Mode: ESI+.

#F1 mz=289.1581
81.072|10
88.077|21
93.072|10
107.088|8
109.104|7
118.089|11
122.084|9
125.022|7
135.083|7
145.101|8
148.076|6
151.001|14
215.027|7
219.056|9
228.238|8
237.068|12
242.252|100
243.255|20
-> Small ions: 118.089 C5H12NO2+, 109.104 C8H13+, 88.077 C4H10NO+. Observed at 5.4 min.

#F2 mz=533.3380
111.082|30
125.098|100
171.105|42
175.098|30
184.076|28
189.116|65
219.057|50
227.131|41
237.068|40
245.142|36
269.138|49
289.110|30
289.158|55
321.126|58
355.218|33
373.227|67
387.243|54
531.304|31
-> No annotation. Observed at 5.4 min.

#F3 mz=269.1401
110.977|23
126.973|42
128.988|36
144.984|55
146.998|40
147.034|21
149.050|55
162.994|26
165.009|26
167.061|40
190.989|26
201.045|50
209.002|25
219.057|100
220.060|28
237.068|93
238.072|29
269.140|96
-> Likely calcium adduct ion: CaC8H25N2O5+. Confidence 0.68. Observed at 5.4 min.

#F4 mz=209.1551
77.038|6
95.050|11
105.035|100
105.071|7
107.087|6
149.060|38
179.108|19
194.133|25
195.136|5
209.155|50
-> Fragments: 179.108 C11H15O2+, 107.087 C8H11+, 105.071 C8H9+, 105.035 C7H5O+, 95.050 C6H7O+, 77.038 C6H5+. Likely formula C13H20O2 ([M+H]+, ion C13H21O2+). Confidence 0.85. Observed at 5.9 min.

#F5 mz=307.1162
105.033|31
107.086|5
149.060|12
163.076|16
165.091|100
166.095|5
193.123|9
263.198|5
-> No annotation. Observed at 6.4 min.

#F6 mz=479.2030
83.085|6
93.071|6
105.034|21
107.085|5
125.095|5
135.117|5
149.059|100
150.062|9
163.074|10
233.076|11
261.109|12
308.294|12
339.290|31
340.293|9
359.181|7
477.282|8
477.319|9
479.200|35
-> Small ions: 93.071 C7H9+, 83.085 C6H11+. Observed at 6.6 min.

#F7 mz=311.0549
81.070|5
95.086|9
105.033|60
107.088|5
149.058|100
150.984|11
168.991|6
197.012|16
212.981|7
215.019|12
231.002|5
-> Formula candidates: C12H12ClN4O4+ (90% of fragment height). Observed at 6.8 min.

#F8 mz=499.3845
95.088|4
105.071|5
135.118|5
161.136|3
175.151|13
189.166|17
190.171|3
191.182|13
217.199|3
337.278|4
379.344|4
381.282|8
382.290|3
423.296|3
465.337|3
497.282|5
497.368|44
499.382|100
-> Tentative composition C32H51O4+. A better scan would help confirm this. Observed at 8.3 min.

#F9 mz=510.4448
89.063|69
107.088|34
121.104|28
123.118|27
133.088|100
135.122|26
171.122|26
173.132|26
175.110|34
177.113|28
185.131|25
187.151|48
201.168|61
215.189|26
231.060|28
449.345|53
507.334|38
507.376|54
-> Small ions: 123.118 C9H15+, 107.088 C8H11+. Observed at 8.5 min.

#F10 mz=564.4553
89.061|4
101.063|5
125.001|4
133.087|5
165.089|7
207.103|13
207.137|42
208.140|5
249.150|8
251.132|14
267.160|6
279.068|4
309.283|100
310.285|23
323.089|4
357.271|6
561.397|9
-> Assigned ions: 309.283 C20H37O2+, 207.137 C13H19O2+, 207.103 C12H15O3+. Tentatively CCCCCCCCC=CCCCCCCCC(=O)OCCOCCOCCOCCOCCOCCO or a related isomer (C30H58O8, [M+NH4]+). Confidence 0.60. Observed at 8.6 min.
Chance of each structure for C30H58O8 [M+NH4]+: CCCCCCCCC=CCCCCCCCC(=O)OCCOCCOCCOCCOCCOCCO 60%; not listed 40%

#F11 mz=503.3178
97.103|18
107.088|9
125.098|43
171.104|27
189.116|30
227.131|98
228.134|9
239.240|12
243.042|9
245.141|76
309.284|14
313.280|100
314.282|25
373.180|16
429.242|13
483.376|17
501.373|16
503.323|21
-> Small ions: 107.088 C8H11+, 97.103 C7H13+. Observed at 8.6 min.

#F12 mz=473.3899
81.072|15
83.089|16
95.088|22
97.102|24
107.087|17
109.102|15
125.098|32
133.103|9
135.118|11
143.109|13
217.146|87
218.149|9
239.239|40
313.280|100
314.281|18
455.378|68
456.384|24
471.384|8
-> Mass differences fit H2O to 455.378. Main product ions: 455.378 C27H51O5+, 239.239 C16H31O+, 217.146 C11H21O4+, 125.098 C8H13O+. The ion is C27H53O6+. Class: Glycerolipids. Confidence 1.00. Observed at 8.7 min.

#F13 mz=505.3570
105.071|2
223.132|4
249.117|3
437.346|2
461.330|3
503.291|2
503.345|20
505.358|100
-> Formula candidates: C27H53O6S+ (89% of fragment height). Observed at 8.9 min.

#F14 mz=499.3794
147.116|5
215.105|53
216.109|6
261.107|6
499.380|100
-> Tentative composition C30H52NaO4+. Confidence 0.62. Observed at 10.1 min.

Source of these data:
Organism: Homo sapiens
Instrument: maXis
Preparation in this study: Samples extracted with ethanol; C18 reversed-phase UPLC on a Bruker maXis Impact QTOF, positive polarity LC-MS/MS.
Material: oral cavity swab
Clinical group: healthy late preterm infant
Method: C18 RP-UPLC maXis Impact positive mode
Accession: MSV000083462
